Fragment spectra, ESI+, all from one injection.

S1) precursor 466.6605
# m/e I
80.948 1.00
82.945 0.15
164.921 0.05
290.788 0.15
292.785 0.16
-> Likely inorganic or metal-containing ion. RT = 0.6 min

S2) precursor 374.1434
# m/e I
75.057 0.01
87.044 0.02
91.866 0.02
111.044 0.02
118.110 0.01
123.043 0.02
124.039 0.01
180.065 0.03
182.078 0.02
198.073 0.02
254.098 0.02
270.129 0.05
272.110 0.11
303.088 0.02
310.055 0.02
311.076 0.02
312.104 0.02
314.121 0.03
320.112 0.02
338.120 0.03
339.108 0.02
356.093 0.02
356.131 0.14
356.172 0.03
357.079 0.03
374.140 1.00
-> Losses from the precursor: 3 H2O to 320.112. Fragments with one fitting formula: 124.039 C6H6NO2+, 87.044 C4H7O2+. No formula scored well. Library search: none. RT = 1.1 min

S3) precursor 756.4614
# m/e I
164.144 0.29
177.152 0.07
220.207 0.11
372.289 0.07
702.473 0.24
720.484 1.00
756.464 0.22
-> Losses from the precursor: HCl to 720.484. Fragments with one fitting formula: 164.144 C11H18N+. No formula scored well. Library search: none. RT = 9.2 min

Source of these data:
Source given for the study: environmental samples
MS platform: Q Exactive
Preparation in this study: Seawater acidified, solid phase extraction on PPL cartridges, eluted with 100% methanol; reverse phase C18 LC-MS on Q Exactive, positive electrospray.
This injection: method: C18 reverse phase, Q Exactive, positive ESI; material: dissolved organic matter from seawater (PPL extract); extract: solid phase extraction (PPL), methanol
Study: Lab ETNP 2017 and 2018
Tags: DOM, marine metabolomes
